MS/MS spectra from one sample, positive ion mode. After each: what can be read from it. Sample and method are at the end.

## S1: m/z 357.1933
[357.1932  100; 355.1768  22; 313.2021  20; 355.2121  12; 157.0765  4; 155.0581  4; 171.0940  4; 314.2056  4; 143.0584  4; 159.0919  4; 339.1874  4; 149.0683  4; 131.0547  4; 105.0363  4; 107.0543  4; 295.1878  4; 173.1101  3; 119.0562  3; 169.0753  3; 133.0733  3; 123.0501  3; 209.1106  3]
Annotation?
Losses from the precursor: CO2 to 313.2021. Small ions: 157.0765 C10H9N2+. RT 3.1 min.

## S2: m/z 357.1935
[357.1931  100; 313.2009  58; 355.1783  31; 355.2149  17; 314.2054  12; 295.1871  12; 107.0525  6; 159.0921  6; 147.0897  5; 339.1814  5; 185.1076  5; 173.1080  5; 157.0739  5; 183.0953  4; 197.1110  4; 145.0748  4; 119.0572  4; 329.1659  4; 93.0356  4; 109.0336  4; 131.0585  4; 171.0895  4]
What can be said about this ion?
No annotation. RT 3.1 min.

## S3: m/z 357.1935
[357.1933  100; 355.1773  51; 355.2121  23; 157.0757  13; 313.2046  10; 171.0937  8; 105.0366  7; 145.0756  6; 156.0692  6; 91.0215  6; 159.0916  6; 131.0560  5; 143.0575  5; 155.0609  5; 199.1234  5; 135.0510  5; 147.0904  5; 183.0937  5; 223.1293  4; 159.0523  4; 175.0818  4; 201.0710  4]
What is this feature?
Small ions: 157.0757 C10H9N2+, 155.0609 C10H7N2+. RT 3.0 min.

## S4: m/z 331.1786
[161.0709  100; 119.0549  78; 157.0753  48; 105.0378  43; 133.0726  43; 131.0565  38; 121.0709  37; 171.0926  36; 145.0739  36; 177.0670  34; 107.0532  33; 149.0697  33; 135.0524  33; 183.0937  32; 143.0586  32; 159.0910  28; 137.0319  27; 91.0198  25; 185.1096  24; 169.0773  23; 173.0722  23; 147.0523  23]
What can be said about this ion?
No confident match or formula. RT 2.9 min.

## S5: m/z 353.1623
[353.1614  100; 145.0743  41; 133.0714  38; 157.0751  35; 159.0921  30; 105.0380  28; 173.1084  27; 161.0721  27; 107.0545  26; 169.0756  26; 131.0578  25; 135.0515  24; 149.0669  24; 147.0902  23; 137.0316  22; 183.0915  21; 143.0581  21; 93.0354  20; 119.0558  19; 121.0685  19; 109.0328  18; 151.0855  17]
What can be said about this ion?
Unknown. RT 3.1 min.

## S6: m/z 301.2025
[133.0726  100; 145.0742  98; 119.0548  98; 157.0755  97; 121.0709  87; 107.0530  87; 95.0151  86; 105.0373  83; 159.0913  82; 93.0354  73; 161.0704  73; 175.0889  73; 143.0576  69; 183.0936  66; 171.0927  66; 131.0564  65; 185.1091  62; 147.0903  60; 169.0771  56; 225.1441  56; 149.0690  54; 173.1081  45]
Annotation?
Small ions: 157.0755 C10H9N2+. RT 3.1 min.

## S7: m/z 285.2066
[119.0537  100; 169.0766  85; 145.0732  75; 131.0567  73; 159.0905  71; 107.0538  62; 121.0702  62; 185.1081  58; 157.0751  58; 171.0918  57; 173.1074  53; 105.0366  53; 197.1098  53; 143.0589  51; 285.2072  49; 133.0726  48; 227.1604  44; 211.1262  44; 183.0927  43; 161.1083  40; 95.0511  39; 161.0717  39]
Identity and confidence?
Small ions: 169.0766 C11H9N2+. RT 3.0 min.

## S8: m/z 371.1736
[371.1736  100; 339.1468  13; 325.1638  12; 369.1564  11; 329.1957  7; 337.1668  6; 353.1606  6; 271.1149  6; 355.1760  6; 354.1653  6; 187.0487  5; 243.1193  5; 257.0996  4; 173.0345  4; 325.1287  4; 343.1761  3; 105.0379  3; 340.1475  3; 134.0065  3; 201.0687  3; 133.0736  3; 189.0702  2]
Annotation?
Losses from the precursor: CH4O to 339.1468. RT 3.0 min.

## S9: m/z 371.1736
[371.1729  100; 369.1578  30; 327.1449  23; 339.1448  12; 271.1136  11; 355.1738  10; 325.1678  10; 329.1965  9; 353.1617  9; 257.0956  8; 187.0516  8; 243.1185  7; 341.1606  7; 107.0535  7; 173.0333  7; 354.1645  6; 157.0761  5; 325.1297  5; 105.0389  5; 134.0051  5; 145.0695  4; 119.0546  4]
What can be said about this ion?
Losses from the precursor: H2O to 353.1617, CH2O2 to 325.1678. Small ions: 157.0761 C10H9N2+. RT 3.1 min.

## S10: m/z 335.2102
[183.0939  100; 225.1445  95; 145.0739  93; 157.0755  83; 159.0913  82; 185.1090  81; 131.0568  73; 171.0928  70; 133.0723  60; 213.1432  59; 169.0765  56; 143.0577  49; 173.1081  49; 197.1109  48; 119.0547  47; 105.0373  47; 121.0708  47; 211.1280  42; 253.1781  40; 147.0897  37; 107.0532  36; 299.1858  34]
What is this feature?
Small ions: 169.0765 C11H9N2+, 157.0755 C10H9N2+. RT 3.1 min.

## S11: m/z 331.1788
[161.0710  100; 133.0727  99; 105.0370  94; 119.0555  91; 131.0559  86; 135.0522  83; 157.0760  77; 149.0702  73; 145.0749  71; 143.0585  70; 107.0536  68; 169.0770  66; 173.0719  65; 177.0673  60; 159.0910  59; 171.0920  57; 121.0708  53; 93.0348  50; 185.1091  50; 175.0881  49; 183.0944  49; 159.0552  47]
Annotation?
Small ions: 157.0760 C10H9N2+. RT 3.0 min.

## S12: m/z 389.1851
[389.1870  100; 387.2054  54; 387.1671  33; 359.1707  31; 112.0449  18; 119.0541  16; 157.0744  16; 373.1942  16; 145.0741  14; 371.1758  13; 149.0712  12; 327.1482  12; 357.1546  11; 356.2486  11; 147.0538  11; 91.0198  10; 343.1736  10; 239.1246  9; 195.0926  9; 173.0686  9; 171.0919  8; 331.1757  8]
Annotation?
Unassigned. RT 3.0 min.

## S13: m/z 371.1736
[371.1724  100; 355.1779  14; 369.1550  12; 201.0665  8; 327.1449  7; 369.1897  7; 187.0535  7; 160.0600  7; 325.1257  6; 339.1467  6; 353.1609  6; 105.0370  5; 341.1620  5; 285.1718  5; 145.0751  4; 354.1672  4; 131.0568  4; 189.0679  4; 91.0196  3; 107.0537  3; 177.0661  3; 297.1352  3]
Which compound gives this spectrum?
Losses from the precursor: CH2O to 341.1620, CH4O to 339.1467, C3H2O3 to 285.1718. RT 3.0 min.

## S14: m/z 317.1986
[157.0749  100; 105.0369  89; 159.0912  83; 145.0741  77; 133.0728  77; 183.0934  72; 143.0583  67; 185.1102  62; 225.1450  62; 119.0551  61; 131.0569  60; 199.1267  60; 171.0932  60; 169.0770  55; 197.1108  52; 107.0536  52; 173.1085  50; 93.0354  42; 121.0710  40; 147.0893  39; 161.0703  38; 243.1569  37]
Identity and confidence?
No annotation. RT 3.1 min.

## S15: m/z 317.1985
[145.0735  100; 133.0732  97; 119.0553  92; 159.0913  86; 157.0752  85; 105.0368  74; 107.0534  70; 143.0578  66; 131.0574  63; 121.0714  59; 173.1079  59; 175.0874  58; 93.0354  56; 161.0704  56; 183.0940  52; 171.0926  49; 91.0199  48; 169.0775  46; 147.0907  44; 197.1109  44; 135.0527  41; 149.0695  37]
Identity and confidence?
No annotation. RT 3.1 min.

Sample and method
Sample origin: Sarcophyton glaucum
MS platform: maXis
Study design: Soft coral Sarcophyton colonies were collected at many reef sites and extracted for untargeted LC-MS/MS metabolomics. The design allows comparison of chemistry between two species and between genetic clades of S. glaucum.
Sample metadata: method: C18 reverse phase, ESI positive, maXis; genotype: clade D; material: soft coral tissue, dried; latitude and longitude as deposited: 7.08 N, 134.26 E; extract: dichloromethane-methanol (1:1)
Project: Sarcophyton coral samples from Palau
MassIVE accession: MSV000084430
